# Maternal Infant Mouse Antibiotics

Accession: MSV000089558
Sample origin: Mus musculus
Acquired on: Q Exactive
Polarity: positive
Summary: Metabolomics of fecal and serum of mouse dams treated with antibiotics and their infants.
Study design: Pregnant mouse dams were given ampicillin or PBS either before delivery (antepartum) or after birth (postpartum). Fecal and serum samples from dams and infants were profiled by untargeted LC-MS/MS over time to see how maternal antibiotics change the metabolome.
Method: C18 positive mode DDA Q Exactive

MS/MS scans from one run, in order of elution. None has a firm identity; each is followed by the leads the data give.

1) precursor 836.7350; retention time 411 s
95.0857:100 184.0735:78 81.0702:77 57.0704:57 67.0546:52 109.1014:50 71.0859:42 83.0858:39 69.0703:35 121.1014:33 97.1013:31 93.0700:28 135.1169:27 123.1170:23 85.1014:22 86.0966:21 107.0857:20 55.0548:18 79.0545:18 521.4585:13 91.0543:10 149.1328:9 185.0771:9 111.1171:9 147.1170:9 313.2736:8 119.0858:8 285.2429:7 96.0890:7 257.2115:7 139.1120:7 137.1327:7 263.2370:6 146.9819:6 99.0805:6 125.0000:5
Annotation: Fragments with one fitting formula: 149.1328 C11H17+, 147.1170 C11H15+, 139.1120 C9H15O+, 137.1327 C10H17+, 135.1169 C10H15+, 123.1170 C9H15+, 121.1014 C9H13+, 119.0858 C9H11+, 111.1171 C8H15+, 109.1014 C8H13+, 107.0857 C8H11+, 99.0805 C6H11O+, 97.1013 C7H13+, 95.0857 C7H11+, 93.0700 C7H9+, 91.0543 C7H7+, 86.0966 C5H12N+, 85.1014 C6H13+, 83.0858 C6H11+, 81.0702 C6H9+, 79.0545 C6H7+, 71.0859 C5H11+, 69.0703 C5H9+, 67.0546 C5H7+, 57.0704 C4H9+.

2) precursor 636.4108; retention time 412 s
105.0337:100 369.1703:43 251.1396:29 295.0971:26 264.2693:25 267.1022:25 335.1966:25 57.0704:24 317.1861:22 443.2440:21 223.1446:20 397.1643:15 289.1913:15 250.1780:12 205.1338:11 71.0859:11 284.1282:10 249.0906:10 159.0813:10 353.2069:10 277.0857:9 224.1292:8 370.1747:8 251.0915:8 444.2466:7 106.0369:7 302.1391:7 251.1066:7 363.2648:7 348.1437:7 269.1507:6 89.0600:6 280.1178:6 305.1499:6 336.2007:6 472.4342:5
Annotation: Fragments with one fitting formula: 89.0600 C4H9O2+, 71.0859 C5H11+, 57.0704 C4H9+.

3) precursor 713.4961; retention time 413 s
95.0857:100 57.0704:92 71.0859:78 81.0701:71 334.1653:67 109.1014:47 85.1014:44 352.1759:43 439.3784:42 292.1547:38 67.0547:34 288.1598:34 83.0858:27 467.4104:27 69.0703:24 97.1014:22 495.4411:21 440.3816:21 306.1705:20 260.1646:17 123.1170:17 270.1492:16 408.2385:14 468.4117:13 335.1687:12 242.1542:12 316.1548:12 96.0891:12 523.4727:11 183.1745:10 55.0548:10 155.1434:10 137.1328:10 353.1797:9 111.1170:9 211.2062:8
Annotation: Tentative composition C38H69N2O10+. Confidence 0.50.
Annotated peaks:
  55.0548 C4H7+
  57.0704 C4H9+
  67.0547 C5H7+
  69.0703 C5H9+
  71.0859 C5H11+
  81.0701 C6H9+
  83.0858 C6H11+
  85.1014 C6H13+
  95.0857 C7H11+
  97.1014 C7H13+
  109.1014 C8H13+
  111.1170 C8H15+
  123.1170 C9H15+
  137.1328 C10H17+
  155.1434 C10H19O+
  183.1745 C12H23O+
  211.2062 C14H27O+
  242.1542 C16H20NO+
  260.1646 C16H22NO2+
  270.1492 C17H20NO2+
  288.1598 C17H22NO3+
  292.1547 C16H22NO4+
  306.1705 C17H24NO4+
  316.1548 C18H22NO4+
  334.1653 C18H24NO5+
  352.1759 C18H26NO6+
  408.2385 C22H34NO6+
  439.3784 C27H51O4+
  467.4104 C29H55O4+
  495.4411 C31H59O4+
  523.4727 C33H63O4+

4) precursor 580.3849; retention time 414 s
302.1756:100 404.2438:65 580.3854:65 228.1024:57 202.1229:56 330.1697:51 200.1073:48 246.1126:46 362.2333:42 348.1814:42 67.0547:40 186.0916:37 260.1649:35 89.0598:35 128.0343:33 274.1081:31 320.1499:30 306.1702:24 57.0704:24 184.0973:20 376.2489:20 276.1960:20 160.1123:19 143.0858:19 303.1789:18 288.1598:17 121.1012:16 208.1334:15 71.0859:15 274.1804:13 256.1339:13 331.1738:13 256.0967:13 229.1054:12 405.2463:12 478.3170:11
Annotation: Tentative composition C30H55NNaO8+. This ion alone may not settle the call. Confidence 0.59.
Annotated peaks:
  57.0704 C4H9+
  67.0547 C5H7+
  71.0859 C5H11+
  121.1012 C9H13+
  128.0343 C5H6NO3+
  143.0858 C11H11+
  160.1123 C11H14N+
  184.0973 C9H14NO3+
  186.0916 C12H12NO+
  200.1073 C13H14NO+
  202.1229 C13H16NO+
  208.1334 C12H18NO2+
  228.1024 C14H14NO2+
  246.1126 C14H16NO3+
  256.0967 C15H14NO3+
  256.1339 C16H18NO2+
  260.1649 C16H22NO2+
  274.1081 C15H16NO4+
  274.1804 C17H24NO2+
  276.1960 C17H26NO2+
  288.1598 C17H22NO3+
  302.1756 C18H24NO3+
  306.1702 C17H24NO4+
  478.3170 C27H44NO6+
  580.3854 precursor

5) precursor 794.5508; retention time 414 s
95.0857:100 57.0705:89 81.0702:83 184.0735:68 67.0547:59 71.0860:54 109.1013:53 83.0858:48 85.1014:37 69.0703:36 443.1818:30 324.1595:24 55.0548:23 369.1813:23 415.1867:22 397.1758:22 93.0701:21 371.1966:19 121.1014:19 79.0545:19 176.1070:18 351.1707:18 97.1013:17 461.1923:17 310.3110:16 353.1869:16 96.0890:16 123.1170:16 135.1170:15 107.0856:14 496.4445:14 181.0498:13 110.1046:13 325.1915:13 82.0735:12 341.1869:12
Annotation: Fragments with one fitting formula: 135.1170 C10H15+, 123.1170 C9H15+, 121.1014 C9H13+, 109.1013 C8H13+, 107.0856 C8H11+, 97.1013 C7H13+, 95.0857 C7H11+, 93.0701 C7H9+, 85.1014 C6H13+, 83.0858 C6H11+, 81.0702 C6H9+, 79.0545 C6H7+, 71.0860 C5H11+, 69.0703 C5H9+, 67.0547 C5H7+, 55.0548 C4H7+.

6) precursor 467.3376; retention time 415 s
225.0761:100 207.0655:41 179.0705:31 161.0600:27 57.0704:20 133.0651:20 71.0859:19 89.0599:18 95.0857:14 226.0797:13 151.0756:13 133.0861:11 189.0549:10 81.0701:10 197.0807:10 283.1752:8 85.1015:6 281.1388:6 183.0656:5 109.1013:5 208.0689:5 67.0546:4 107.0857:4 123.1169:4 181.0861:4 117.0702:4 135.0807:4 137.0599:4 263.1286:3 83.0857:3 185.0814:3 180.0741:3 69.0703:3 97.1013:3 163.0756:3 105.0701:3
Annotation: Tentative composition C27H47O6+. This ion alone may not settle the call. Confidence 0.83.
Annotated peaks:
  57.0704 C4H9+
  67.0546 C5H7+
  71.0859 C5H11+
  81.0701 C6H9+
  85.1015 C6H13+
  95.0857 C7H11+
  107.0857 C8H11+
  109.1013 C8H13+
  133.0651 C9H9O+
  151.0756 C9H11O2+
  161.0600 C10H9O2+
  179.0705 C10H11O3+
  183.0656 C9H11O4+
  189.0549 C11H9O3+
  197.0807 C10H13O4+
  207.0655 C11H11O4+
  225.0761 C11H13O5+
  281.1388 C15H21O5+

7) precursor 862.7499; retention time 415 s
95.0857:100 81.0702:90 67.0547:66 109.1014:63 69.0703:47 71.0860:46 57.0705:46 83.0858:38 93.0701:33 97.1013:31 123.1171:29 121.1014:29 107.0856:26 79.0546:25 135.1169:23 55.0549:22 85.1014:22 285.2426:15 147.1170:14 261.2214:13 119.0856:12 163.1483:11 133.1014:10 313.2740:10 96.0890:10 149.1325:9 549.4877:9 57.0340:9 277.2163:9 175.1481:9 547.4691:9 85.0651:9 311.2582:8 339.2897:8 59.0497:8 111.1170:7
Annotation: Tentative composition C53H100NO7+.
Annotated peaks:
  55.0549 C4H7+
  57.0340 C3H5O+
  57.0705 C4H9+
  59.0497 C3H7O+
  67.0547 C5H7+
  69.0703 C5H9+
  71.0860 C5H11+
  79.0546 C6H7+
  81.0702 C6H9+
  83.0858 C6H11+
  85.0651 C5H9O+
  85.1014 C6H13+
  93.0701 C7H9+
  95.0857 C7H11+
  97.1013 C7H13+
  107.0856 C8H11+
  109.1014 C8H13+
  111.1170 C8H15+
  119.0856 C9H11+
  121.1014 C9H13+
  123.1171 C9H15+
  133.1014 C10H13+
  135.1169 C10H15+
  147.1170 C11H15+
  149.1325 C11H17+
  163.1483 C12H19+
  175.1481 C13H19+
  261.2214 C18H29O+
  277.2163 C18H29O2+
  285.2426 C17H33O3+
  311.2582 C19H35O3+
  313.2740 C19H37O3+
  339.2897 C21H39O3+
  549.4877 C35H65O4+

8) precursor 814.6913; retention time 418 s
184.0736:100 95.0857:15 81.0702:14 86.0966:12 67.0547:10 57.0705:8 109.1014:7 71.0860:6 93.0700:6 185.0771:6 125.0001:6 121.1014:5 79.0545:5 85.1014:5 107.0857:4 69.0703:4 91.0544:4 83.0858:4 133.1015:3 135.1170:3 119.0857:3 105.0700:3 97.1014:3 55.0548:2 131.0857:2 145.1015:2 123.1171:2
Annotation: Fragments with one fitting formula: 109.1014 C8H13+, 95.0857 C7H11+, 93.0700 C7H9+, 86.0966 C5H12N+, 81.0702 C6H9+, 71.0860 C5H11+, 67.0547 C5H7+.
